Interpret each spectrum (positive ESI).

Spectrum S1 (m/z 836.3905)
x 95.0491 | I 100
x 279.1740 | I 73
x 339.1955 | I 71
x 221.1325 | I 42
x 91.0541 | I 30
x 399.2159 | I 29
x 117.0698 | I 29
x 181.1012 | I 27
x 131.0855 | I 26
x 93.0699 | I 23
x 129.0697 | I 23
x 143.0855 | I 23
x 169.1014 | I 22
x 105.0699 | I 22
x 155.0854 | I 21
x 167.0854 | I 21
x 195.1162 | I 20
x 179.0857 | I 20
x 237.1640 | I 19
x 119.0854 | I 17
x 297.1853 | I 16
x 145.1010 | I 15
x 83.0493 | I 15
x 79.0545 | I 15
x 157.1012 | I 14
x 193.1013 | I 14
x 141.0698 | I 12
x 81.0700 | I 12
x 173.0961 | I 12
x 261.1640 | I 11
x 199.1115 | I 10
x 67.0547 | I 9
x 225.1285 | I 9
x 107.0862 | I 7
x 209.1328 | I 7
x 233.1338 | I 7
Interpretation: Small ions: 169.1014 C13H13+, 157.1012 C12H13+, 155.0854 C12H11+, 145.1010 C11H13+, 143.0855 C11H11+, 141.0698 C11H9+, 131.0855 C10H11+, 129.0697 C10H9+, 119.0854 C9H11+, 117.0698 C9H9+, 105.0699 C8H9+, 95.0491 C6H7O+, 93.0699 C7H9+, 91.0541 C7H7+, 83.0493 C5H7O+, 81.0700 C6H9+, 79.0545 C6H7+, 67.0547 C5H7+. Often a marker: 91.0541 (benzyl or tropylium); isomers are possible. Retention 4.6 min.

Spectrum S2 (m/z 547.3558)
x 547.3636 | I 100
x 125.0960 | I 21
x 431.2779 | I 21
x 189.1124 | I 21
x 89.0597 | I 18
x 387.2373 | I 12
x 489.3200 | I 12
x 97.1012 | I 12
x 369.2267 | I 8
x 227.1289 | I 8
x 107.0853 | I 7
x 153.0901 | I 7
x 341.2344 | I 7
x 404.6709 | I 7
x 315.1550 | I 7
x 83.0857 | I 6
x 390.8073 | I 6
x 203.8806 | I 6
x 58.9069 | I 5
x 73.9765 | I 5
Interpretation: Small ions: 125.0960 C8H13O+, 107.0853 C8H11+, 97.1012 C7H13+, 89.0597 C4H9O2+, 83.0857 C6H11+. Often a marker: 89.0597 (polyethylene glycol unit); isomers are possible. Retention 4.6 min.

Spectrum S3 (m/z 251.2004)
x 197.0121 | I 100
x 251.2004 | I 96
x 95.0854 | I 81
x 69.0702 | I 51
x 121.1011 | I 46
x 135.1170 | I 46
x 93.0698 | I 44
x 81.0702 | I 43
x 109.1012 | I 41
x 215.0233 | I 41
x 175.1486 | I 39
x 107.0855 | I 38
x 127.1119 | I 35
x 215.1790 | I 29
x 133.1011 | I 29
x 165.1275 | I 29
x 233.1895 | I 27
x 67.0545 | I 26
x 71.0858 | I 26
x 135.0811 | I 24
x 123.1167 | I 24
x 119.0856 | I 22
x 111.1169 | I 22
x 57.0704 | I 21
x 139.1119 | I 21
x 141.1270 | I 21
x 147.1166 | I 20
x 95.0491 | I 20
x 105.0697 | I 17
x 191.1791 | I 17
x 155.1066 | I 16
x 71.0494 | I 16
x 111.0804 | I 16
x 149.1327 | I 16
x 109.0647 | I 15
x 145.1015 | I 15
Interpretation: Composition C16H27O2+; not identified further. Retention 4.6 min.
Peak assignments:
251.2004 C16H27O2+ precursor
233.1895 C16H25O+ (loss of H2O)
215.1790 C16H23+ (loss of 2 H2O)
191.1791 C14H23+ (loss of C2H4O2)
175.1486 C13H19+ (loss of C3H8O2)
165.1275 C11H17O+ (loss of C5H10O)
155.1066 C9H15O2+ (loss of C7H12)
149.1327 C11H17+ (loss of C5H10O2)
147.1166 C11H15+ (loss of C5H12O2)
141.1270 C9H17O+ (loss of C7H10O)
139.1119 C9H15O+ (loss of C7H12O)
135.1170 C10H15+ (loss of C6H12O2)
135.0811 C9H11O+ (loss of C7H16O)
133.1011 C10H13+ (loss of C6H14O2)
127.1119 C8H15O+ (loss of C8H12O)
123.1167 C9H15+ (loss of C7H12O2)
121.1011 C9H13+ (loss of C7H14O2)
119.0856 C9H11+ (loss of C7H16O2)
111.1169 C8H15+ (loss of C8H12O2)
111.0804 C7H11O+ (loss of C9H16O)
109.1012 C8H13+ (loss of C8H14O2)
109.0647 C7H9O+ (loss of C9H18O)
107.0855 C8H11+ (loss of C8H16O2)
105.0697 C8H9+ (loss of C8H18O2)
95.0854 C7H11+ (loss of C9H16O2)
95.0491 C6H7O+ (loss of C10H20O)
93.0698 C7H9+ (loss of C9H18O2)
81.0702 C6H9+ (loss of C10H18O2)
71.0858 C5H11+ (loss of C11H16O2)
71.0494 C4H7O+ (loss of C12H20O)
69.0702 C5H9+ (loss of C11H18O2)
67.0545 C5H7+ (loss of C11H20O2)
57.0704 C4H9+ (loss of C12H18O2)

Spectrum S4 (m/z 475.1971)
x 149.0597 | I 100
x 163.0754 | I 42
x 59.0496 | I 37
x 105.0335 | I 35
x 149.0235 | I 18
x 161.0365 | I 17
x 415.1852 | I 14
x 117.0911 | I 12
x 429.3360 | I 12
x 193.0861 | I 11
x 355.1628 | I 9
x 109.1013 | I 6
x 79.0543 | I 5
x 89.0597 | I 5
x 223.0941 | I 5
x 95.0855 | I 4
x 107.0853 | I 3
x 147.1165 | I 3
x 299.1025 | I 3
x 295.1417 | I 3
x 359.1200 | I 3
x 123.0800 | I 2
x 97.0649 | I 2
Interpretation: Likely formula C25H30O9 ([M+H]+, ion C25H31O9+). Class: Benzene and substituted derivatives. This scan alone may not settle the call. Retention 4.6 min.
Peak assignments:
193.0861 C11H13O3+
163.0754 C10H11O2+
149.0597 C9H9O2+
149.0235 C8H5O3+
117.0911 C6H13O2+
109.1013 C8H13+
105.0335 C7H5O+
89.0597 C4H9O2+
79.0543 C6H7+
59.0496 C3H7O+

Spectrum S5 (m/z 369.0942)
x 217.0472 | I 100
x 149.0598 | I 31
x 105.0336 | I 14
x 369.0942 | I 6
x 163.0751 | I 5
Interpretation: Tentative formulas, best first: C18H18NaO7+, score 0.72. Top candidate: [M+Na]+ of C18H18O7. If C18H18NaO7+: fragment formulas: 217.0472 C10H10NaO4+, 163.0751 C10H11O2+, 149.0598 C9H9O2+, 105.0336 C7H5O+. Retention 4.6 min.

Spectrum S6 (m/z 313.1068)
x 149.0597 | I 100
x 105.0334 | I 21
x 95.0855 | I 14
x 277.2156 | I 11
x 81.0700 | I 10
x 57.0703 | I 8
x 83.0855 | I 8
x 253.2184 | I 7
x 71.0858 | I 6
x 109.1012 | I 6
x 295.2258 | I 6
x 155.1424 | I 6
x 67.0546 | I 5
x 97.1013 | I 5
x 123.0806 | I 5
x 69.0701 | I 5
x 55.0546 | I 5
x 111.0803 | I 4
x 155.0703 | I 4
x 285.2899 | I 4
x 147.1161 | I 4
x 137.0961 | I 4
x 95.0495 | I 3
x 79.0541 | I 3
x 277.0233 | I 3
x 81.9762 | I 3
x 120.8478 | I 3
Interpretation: Likely formula C18H16O5 ([M+H]+, ion C18H17O5+). Retention 4.6 min.
Peak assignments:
155.0703 C8H11O3+ (loss of C10H6O2)
149.0597 C9H9O2+ (loss of C9H8O3)
123.0806 C8H11O+ (loss of C10H6O4)
111.0803 C7H11O+
105.0334 C7H5O+
95.0855 C7H11+
83.0855 C6H11+
81.0700 C6H9+
69.0701 C5H9+
67.0546 C5H7+
57.0703 C4H9+
55.0546 C4H7+

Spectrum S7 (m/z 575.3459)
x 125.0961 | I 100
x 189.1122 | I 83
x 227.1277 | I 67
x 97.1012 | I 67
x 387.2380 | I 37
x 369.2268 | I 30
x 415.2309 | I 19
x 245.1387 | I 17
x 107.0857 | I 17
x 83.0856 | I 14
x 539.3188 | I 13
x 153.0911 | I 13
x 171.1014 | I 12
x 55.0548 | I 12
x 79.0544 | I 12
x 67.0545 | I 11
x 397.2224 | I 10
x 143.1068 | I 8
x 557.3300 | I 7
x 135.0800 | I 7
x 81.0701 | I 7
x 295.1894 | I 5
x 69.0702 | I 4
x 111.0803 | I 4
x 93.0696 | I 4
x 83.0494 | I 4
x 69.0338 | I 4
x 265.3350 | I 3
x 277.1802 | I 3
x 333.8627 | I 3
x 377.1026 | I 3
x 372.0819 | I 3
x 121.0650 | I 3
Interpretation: Small ions: 171.1014 C9H15O3+, 153.0911 C9H13O2+, 143.1068 C8H15O2+, 135.0800 C9H11O+, 125.0961 C8H13O+, 107.0857 C8H11+, 97.1012 C7H13+, 83.0856 C6H11+, 81.0701 C6H9+, 79.0544 C6H7+, 67.0545 C5H7+. Retention 4.6 min.

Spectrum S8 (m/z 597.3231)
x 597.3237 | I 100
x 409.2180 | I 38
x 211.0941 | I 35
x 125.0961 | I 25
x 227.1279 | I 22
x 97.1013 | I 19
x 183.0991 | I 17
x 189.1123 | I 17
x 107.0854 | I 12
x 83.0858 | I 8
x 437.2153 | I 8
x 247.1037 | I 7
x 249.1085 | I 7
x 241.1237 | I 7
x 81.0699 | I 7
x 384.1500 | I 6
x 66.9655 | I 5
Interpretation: Ion formula probably C29H50NaO11+. Retention 4.7 min.
Peak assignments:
597.3237 C29H50NaO11+ precursor
437.2153 C21H34NaO8+ (loss of C8H16O3)
227.1279 C12H19O4+
211.0941 C9H16NaO4+
189.1123 C9H17O4+
183.0991 C8H16NaO3+
125.0961 C8H13O+
107.0854 C8H11+
97.1013 C7H13+
83.0858 C6H11+
81.0699 C6H9+

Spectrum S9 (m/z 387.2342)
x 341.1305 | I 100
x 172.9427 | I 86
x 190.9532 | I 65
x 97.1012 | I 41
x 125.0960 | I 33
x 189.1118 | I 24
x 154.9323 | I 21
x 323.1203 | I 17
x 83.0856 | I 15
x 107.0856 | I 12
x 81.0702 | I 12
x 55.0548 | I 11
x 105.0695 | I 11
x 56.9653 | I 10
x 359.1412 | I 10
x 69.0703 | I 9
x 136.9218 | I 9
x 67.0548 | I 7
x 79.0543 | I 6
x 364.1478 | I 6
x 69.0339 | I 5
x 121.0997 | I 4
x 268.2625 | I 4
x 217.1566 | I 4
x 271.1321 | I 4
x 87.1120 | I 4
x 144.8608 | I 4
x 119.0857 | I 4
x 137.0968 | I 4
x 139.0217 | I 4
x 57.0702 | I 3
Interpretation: Small ions: 125.0960 C8H13O+, 107.0856 C8H11+, 105.0695 C8H9+, 97.1012 C7H13+, 83.0856 C6H11+, 81.0702 C6H9+, 79.0543 C6H7+, 69.0703 C5H9+. Retention 4.7 min.

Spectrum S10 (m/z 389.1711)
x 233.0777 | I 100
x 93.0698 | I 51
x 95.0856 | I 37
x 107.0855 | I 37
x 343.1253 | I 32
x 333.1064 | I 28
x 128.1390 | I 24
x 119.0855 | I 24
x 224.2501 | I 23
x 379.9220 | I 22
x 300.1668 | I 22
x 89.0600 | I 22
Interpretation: Likely formula C16H31O7P ([M+Na]+, ion C16H31NaO7P+). This scan alone may not settle the call. Retention 4.7 min.
Peak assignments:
333.1064 C12H23NaO7P+ (loss of C4H8)
233.0777 C6H18O7P+ (loss of C10H13Na)
119.0855 C9H11+
107.0855 C8H11+
95.0856 C7H11+
93.0698 C7H9+
89.0600 C4H9O2+

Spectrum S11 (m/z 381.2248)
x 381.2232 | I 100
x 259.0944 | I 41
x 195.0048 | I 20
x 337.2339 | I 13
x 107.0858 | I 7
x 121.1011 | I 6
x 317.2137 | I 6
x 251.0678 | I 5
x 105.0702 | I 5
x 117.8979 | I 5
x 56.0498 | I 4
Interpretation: Ion formula probably C19H34NaO6+. Another ion of the same compound would help confirm this. Retention 4.7 min.

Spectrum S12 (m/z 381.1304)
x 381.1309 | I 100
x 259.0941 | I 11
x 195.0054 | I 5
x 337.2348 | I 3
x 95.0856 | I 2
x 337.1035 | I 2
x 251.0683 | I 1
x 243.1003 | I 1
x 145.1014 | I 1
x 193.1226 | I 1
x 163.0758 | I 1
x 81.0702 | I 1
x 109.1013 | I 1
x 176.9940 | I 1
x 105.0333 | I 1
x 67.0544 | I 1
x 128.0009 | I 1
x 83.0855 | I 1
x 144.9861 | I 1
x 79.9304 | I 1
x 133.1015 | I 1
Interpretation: Likely formula C20H22O6 ([M+Na]+, ion C20H22NaO6+). Retention 4.7 min.
Peak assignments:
381.1309 C20H22NaO6+ precursor
259.0941 C13H16NaO4+ (loss of C7H6O2)
251.0683 C14H12NaO3+ (loss of C6H10O3)
193.1226 C12H17O2+ (loss of C8H5NaO4)
163.0758 C10H11O2+
145.1014 C11H13+
133.1015 C10H13+
109.1013 C8H13+
105.0333 C7H5O+
95.0856 C7H11+
83.0855 C6H11+
81.0702 C6H9+
67.0544 C5H7+

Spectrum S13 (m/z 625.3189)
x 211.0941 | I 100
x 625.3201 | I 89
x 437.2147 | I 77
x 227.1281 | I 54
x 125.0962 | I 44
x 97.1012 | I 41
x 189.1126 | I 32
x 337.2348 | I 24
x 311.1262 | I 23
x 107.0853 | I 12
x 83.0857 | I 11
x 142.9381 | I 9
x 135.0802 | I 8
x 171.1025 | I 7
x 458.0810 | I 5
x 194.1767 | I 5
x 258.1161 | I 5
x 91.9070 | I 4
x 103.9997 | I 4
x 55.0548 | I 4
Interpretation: Ion formula probably C30H50NaO12+. Retention 4.7 min.
Peak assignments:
625.3201 C30H50NaO12+ precursor
437.2147 C21H34NaO8+ (loss of C9H16O4)
337.2348 C18H34NaO4+
227.1281 C12H19O4+
211.0941 C9H16NaO4+
189.1126 C9H17O4+
171.1025 C9H15O3+
135.0802 C9H11O+
125.0962 C8H13O+
107.0853 C8H11+
97.1012 C7H13+
83.0857 C6H11+

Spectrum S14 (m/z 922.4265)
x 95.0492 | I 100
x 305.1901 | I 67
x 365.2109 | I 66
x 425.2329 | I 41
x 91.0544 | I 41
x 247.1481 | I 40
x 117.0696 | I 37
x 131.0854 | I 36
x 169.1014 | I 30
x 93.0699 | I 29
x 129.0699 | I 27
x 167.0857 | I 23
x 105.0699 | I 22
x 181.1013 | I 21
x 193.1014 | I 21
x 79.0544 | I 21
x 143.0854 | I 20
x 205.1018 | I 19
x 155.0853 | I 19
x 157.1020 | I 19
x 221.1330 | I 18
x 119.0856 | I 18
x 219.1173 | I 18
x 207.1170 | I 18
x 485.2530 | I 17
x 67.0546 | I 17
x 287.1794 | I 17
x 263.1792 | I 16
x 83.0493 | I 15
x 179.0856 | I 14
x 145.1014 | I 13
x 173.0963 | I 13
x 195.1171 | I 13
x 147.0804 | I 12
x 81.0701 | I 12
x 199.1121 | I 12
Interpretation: Small ions: 169.1014 C13H13+, 167.0857 C13H11+, 155.0853 C12H11+, 145.1014 C11H13+, 143.0854 C11H11+, 131.0854 C10H11+, 129.0699 C10H9+, 119.0856 C9H11+, 117.0696 C9H9+, 105.0699 C8H9+, 95.0492 C6H7O+, 93.0699 C7H9+, 91.0544 C7H7+, 83.0493 C5H7O+, 81.0701 C6H9+, 79.0544 C6H7+, 67.0546 C5H7+. Often a marker: 91.0544 (benzyl or tropylium); isomers are possible. Retention 4.7 min.

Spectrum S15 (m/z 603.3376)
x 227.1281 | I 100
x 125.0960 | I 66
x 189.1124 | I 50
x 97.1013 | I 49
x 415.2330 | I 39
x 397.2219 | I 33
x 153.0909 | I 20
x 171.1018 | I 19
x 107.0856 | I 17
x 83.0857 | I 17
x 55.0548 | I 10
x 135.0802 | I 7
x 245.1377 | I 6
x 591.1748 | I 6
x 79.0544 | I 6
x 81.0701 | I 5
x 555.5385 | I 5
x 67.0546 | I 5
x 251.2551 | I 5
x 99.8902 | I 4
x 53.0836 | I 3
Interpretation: Ion formula probably C30H51O12+. Retention 4.7 min.
Peak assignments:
415.2330 C21H35O8+ (loss of C9H16O4)
397.2219 C21H33O7+
245.1377 C12H21O5+
227.1281 C12H19O4+
189.1124 C9H17O4+
171.1018 C9H15O3+
153.0909 C9H13O2+
135.0802 C9H11O+
125.0960 C8H13O+
107.0856 C8H11+
97.1013 C7H13+
83.0857 C6H11+
81.0701 C6H9+
79.0544 C6H7+
67.0546 C5H7+
55.0548 C4H7+

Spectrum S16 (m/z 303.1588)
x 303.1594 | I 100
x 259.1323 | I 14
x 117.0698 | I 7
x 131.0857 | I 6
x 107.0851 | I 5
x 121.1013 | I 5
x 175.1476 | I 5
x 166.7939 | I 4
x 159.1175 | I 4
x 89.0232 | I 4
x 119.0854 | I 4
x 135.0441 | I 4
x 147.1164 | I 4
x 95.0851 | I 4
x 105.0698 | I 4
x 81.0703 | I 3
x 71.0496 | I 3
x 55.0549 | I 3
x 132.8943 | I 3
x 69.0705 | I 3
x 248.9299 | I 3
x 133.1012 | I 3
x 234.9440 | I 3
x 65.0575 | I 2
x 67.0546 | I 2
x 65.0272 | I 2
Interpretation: Ion formula probably C18H23O4+. Retention 4.7 min.
Peak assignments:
303.1594 C18H23O4+ precursor
259.1323 C16H19O3+ (loss of C2H4O)
175.1476 C13H19+ (loss of C5H4O4)
159.1175 C12H15+ (loss of C6H8O4)
147.1164 C11H15+ (loss of C7H8O4)
135.0441 C8H7O2+ (loss of C10H16O2)
133.1012 C10H13+ (loss of C8H10O4)
131.0857 C10H11+ (loss of C8H12O4)
121.1013 C9H13+ (loss of C9H10O4)
119.0854 C9H11+ (loss of C9H12O4)
117.0698 C9H9+ (loss of C9H14O4)
107.0851 C8H11+ (loss of C10H12O4)
105.0698 C8H9+ (loss of C10H14O4)
95.0851 C7H11+
89.0232 C3H5O3+
81.0703 C6H9+
71.0496 C4H7O+
69.0705 C5H9+
67.0546 C5H7+
55.0549 C4H7+

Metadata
Organism: Homo sapiens
Acquired on: Q Exactive
Extract: ethanol-water (1:1)
Time: day 1
Clinical group: Staphylococcus aureus device infection
Treatment: bacteriophage therapy with antibiotics
Material: nasal cavity swab
Method: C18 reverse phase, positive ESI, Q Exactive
Dataset: Bacteriophage
